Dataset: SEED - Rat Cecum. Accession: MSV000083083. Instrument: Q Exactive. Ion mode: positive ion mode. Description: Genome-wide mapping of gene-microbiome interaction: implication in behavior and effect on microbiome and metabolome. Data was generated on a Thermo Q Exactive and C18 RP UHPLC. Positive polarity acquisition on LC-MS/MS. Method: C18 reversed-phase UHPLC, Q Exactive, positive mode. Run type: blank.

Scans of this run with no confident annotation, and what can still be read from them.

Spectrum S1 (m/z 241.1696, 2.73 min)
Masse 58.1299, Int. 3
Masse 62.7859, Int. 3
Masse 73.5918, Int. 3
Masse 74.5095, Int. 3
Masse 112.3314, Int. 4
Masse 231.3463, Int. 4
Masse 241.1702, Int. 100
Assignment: Composition C16H21N2+; not identified further. This scan alone may not settle the call.

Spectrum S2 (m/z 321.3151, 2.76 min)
Masse 67.0548, Int. 30 C5H7+
Masse 69.0702, Int. 72 C5H9+
Masse 81.0703, Int. 42 C6H9+
Masse 83.0858, Int. 69 C6H11+
Masse 95.0853, Int. 50 C7H11+
Masse 97.1012, Int. 64 C7H13+
Masse 109.1015, Int. 44 C8H13+
Masse 299.0624, Int. 32
Masse 303.3057, Int. 31 C22H39+
Masse 321.3153, Int. 100 precursor
Assignment: Ion C22H41O+, likely [M+H-H2O]+ of C22H42O2; structure open. Likely class: Fatty Acyls. (p = 0.84)

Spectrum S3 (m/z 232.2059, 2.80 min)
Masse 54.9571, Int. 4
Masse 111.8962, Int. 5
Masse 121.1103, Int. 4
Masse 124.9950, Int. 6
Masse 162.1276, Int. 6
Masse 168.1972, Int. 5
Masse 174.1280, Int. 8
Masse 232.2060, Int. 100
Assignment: Ion C16H26N+, likely [M+H]+ of C16H25N; structure open.

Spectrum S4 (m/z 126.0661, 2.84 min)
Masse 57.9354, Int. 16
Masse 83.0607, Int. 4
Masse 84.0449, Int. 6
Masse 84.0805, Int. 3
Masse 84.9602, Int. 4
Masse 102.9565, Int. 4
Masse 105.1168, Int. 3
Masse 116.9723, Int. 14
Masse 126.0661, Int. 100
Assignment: Composition C5H8N3O+; not identified further. This scan alone may not settle the call.

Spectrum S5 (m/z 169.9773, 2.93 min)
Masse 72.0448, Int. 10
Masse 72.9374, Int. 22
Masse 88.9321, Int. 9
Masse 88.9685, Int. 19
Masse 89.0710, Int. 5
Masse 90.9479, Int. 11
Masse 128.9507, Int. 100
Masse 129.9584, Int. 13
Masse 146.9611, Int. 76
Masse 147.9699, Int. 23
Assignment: Likely inorganic or metal-containing ion. (p = 0.80)

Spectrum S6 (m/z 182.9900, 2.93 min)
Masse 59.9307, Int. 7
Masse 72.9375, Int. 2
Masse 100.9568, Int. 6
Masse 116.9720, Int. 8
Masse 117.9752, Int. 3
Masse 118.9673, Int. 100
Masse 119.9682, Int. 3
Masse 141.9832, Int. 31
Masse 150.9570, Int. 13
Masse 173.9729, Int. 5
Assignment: Likely inorganic or metal-containing ion. (p = 0.80)

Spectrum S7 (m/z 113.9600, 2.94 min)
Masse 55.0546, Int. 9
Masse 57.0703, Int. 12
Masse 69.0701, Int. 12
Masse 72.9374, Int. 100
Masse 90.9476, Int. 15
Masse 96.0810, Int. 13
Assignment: Likely inorganic or metal-containing ion. (p = 0.80)

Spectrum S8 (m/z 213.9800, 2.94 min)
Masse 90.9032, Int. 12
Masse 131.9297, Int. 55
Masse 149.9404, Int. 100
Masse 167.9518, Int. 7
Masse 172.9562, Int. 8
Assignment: Likely inorganic or metal-containing ion. (p = 0.80)
